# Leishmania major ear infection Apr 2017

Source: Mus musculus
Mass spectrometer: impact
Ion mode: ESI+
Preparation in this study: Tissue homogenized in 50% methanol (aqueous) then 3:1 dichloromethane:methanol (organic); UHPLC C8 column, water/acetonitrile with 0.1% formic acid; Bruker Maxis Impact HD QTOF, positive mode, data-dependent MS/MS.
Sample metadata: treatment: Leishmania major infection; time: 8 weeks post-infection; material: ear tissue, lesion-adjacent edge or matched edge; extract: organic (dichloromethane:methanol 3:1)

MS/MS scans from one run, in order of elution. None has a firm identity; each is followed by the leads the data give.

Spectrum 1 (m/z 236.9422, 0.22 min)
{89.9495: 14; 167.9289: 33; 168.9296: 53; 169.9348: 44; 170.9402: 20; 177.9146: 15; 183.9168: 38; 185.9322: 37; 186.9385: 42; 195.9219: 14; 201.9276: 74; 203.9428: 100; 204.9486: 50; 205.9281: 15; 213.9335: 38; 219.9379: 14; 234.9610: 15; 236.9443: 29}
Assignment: Reads as inorganic or metal-containing ion. A better scan would help confirm this.

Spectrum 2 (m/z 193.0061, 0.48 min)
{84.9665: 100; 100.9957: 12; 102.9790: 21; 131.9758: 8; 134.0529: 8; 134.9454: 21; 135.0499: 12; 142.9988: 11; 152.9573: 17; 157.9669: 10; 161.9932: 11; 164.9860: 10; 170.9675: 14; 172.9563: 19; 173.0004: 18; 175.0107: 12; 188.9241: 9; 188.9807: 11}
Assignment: Precursor loses HF to 173.0004.

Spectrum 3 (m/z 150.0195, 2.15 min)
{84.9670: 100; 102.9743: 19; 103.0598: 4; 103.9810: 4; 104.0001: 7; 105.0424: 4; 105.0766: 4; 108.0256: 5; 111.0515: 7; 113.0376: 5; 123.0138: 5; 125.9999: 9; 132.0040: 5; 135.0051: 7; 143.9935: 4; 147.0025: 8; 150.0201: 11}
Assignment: Reads as inorganic or metal-containing ion.

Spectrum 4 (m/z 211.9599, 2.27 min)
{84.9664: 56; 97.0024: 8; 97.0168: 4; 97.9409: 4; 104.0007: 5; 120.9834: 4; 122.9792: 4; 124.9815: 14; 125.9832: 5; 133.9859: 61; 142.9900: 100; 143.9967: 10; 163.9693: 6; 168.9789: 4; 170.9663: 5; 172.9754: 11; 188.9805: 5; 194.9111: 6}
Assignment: Reads as inorganic or metal-containing ion.

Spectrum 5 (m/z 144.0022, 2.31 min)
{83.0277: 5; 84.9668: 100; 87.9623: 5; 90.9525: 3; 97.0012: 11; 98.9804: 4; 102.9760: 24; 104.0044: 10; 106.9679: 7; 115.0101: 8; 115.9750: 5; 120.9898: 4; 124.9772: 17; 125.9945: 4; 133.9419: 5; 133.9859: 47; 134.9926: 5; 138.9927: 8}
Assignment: Reads as inorganic or metal-containing ion.

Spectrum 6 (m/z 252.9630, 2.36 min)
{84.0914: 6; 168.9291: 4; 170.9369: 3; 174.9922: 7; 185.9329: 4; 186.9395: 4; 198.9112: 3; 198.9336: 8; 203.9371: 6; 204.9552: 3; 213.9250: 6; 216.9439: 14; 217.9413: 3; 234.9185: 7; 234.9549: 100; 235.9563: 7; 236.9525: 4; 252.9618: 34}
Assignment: Reads as inorganic or metal-containing ion.

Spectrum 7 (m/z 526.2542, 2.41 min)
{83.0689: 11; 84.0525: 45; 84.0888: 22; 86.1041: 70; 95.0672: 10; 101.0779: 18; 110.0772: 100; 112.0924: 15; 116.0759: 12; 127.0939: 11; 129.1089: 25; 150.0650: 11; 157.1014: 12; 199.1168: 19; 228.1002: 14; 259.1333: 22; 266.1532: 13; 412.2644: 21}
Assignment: No annotation.

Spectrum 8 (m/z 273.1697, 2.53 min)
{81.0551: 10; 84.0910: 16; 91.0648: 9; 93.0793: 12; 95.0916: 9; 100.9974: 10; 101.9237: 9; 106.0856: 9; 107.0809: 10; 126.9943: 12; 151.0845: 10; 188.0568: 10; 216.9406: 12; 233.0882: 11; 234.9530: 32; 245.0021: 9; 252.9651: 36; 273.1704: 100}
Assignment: Unknown.

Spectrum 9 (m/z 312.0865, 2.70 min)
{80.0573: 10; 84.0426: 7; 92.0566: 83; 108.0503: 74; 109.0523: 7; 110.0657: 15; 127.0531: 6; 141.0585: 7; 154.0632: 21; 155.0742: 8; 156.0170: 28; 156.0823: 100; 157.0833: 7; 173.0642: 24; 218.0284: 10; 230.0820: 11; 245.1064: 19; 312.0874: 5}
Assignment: Best ion formula, uncertain: C12H15N4O4S+. What was isolated is the M+1 isotope of that ion.

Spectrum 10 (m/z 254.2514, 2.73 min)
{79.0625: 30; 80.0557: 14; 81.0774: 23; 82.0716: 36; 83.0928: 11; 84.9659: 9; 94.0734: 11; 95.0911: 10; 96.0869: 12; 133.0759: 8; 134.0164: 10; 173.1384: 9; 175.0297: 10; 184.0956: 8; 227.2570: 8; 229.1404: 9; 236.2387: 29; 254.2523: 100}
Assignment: Not annotated.

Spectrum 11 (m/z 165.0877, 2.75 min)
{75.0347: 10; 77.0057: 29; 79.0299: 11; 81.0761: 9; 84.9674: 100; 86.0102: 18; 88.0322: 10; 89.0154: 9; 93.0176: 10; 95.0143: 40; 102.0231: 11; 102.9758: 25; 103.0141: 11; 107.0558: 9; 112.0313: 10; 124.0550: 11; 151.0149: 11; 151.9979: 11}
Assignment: No annotation.

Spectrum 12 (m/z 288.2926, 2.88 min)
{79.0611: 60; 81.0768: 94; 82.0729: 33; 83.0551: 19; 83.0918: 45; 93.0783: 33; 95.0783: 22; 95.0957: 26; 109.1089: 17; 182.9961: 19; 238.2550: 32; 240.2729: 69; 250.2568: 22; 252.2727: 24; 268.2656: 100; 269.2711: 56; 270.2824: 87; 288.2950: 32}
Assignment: Precursor loses H2O to 270.2824, 2 H2O to 252.2727.

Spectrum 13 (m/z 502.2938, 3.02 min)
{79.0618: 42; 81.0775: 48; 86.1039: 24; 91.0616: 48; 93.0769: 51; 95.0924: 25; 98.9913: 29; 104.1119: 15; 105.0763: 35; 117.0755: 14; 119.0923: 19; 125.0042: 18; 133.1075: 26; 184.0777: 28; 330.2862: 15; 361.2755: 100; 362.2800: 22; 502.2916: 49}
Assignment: Best ion formula, uncertain: C23H46NNaO7P+. Another ion of the same compound would help confirm this.

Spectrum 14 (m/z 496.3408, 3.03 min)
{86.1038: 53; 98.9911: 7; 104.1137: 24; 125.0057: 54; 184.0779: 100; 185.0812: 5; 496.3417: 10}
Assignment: The ion is C24H51NO7P+. A better scan would help confirm this. Some main peaks are unassigned, so the spectrum may be mixed.

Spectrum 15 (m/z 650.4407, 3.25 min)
{86.1033: 31; 125.0057: 29; 184.0780: 100 <C12H10NO+>; 185.0824: 5; 650.4445: 5 <precursor>}
Assignment: A weak lead: PC 25:1;O, C33H64NO9P, [M+H]+.

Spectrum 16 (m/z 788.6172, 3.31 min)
{86.1038: 23; 125.0058: 20; 184.0779: 100 <C12H10NO+>; 185.0816: 7}
Assignment: Likely the lipid PC 36:1 (C44H86NO8P, [M+H]+). A better scan would help confirm this.

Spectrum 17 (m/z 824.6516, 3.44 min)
{86.1039: 24; 125.0066: 16; 184.0779: 100 <C12H10NO+>; 185.0807: 5; 824.6522: 3 <precursor>}
Assignment: Likely the lipid PC O-40:4 (C48H90NO7P, [M+H]+).

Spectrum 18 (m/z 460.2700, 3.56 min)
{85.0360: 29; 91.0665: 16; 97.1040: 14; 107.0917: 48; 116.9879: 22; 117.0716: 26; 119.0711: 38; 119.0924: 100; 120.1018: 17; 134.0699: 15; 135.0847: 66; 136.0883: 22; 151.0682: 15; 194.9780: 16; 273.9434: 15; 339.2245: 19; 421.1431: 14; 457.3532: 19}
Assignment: No confident match or formula.

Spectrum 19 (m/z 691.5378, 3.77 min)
{86.1041: 24; 125.0051: 22; 184.0775: 100 <C12H10NO+>; 185.0811: 5}
Assignment: Best ion formula, uncertain: C37H76N2O7P+.

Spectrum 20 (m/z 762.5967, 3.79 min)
{86.1038: 16; 125.0062: 16; 184.0779: 100 <C12H10NO+>; 185.0785: 5}
Assignment: Likely the lipid PC 34:0 (C42H84NO8P, [M+H]+). A better scan would help confirm this.

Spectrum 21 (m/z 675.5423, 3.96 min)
{86.1040: 26; 98.9914: 3; 125.0055: 23; 184.0779: 100 <C12H10NO+>}
Assignment: Likely the lipid SM 32:1;O2 (C37H75N2O6P, [M+H]+).

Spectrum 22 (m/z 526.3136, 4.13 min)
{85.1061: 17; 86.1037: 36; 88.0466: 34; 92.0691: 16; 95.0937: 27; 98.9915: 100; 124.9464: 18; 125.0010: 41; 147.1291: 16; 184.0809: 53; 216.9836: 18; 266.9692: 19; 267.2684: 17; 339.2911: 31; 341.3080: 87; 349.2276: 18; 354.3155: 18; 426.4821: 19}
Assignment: Best ion formula, uncertain: C24H49NO9P+.

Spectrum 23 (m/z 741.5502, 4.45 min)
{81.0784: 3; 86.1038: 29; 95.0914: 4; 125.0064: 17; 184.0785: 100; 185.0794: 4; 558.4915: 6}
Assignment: Best ion formula, uncertain: C39H79N2NaO7P+.

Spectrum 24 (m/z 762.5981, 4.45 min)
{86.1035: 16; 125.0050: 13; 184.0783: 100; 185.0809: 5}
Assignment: Best ion formula, uncertain: C42H83NO8P+. What was isolated is the M+2 isotope of that ion.

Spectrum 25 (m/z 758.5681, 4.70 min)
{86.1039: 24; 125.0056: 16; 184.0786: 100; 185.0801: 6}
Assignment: The ion is C42H81NO8P+. A better scan would help confirm this. Some main peaks are unassigned, so the spectrum may be mixed.
